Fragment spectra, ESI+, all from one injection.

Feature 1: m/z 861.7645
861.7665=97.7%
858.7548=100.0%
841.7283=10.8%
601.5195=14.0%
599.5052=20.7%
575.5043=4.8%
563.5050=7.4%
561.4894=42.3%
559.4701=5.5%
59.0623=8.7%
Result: Ion formula C53H101N2O6+; adduct and structure open. This ion alone may not settle the call. RT 611 s.

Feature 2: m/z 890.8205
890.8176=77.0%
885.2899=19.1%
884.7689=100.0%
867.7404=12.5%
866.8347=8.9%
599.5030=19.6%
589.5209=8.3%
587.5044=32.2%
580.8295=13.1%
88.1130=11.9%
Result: Tentative composition C56H108NO6+. This scan alone may not settle the call. Some main peaks are unassigned, so the spectrum may be mixed. RT 613 s.

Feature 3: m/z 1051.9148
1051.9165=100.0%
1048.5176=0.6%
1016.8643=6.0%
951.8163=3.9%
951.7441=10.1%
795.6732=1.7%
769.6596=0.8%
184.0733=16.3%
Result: Tentative composition C63H124N2O7P+. RT 614 s.
Fragment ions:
- 184.0733 = C5H15NO4P+
- 769.6596 = C45H90N2O5P+
- 795.6732 = C47H92N2O5P+
- 951.8163 = C58H112O7P+
- 1051.9165 = precursor

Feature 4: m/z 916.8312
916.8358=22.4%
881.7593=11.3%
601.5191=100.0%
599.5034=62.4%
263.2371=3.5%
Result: Tentative composition C58H110NO6+. RT 616 s.
Fragment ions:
- 601.5191 = C39H69O4+
- 916.8358 = precursor

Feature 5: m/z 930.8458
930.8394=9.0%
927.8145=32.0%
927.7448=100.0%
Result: Ion formula C59H112NO6+; adduct and structure open. This scan alone may not settle the call. Some main peaks are unassigned, so the spectrum may be mixed. RT 616 s.

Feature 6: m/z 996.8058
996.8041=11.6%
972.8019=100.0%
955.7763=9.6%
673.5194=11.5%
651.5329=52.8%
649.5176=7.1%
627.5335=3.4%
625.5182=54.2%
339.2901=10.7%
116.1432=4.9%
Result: Ion formula C65H106NO6+; adduct and structure open. RT 617 s.
Fragment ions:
- 339.2901 = C21H39O3+
- 625.5182 = C41H69O4+
- 649.5176 = C43H69O4+
- 651.5329 = C43H71O4+
- 673.5194 = C45H69O4+
- 955.7763 = C63H103O6+
- 996.8041 = precursor

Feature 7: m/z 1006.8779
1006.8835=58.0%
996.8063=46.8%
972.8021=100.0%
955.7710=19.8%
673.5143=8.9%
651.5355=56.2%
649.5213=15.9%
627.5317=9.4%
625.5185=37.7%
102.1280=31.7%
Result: Tentative composition C65H116NO6+. This scan alone may not settle the call. RT 617 s.

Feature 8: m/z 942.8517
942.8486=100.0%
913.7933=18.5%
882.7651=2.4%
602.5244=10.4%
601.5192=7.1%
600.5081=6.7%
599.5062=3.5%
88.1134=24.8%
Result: Ion formula C60H112NO6+; adduct and structure open. RT 619 s.

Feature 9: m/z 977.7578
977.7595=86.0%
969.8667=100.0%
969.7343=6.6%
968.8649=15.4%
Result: Ion formula C63H102NaO6+; adduct and structure open. This ion alone may not settle the call. RT 619 s.

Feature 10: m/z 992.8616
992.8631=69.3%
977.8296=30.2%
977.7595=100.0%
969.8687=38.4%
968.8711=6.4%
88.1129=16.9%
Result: Tentative composition C64H114NO6+. This scan alone may not settle the call. Some main peaks are unassigned, so the spectrum may be mixed. RT 619 s.

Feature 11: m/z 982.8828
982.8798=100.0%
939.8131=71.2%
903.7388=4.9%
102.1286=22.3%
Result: Tentative composition C63H116NO6+. RT 622 s.

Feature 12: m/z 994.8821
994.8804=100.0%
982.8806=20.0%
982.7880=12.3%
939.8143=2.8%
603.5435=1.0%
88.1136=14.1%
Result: Tentative composition C64H116NO6+. This scan alone may not settle the call. RT 622 s.

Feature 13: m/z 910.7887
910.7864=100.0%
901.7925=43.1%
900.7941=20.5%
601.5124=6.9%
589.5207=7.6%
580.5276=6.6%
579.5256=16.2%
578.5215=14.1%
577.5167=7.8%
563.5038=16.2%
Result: Tentative composition C58H104NO6+. RT 623 s.

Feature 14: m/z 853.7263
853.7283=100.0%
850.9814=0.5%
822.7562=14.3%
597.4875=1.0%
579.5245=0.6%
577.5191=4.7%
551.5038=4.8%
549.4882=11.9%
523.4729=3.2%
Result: Ion formula C53H98NaO6+; adduct and structure open. This ion alone may not settle the call. RT 625 s.
Fragment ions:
- 597.4875 = C37H66NaO4+
- 853.7283 = precursor

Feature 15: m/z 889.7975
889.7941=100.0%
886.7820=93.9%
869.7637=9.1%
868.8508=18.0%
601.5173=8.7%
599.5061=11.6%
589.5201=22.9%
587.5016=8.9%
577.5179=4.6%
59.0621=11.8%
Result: Ion formula C55H105N2O6+; adduct and structure open. This ion alone may not settle the call. RT 626 s.

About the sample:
Organism: Mus musculus
Material: plasma
Treatment: maternal control diet plus BPA
Time: 10 months
Study: Metabolomics Workbench ST000670 - GNPS - Exposure to high fat diets and bisphenol
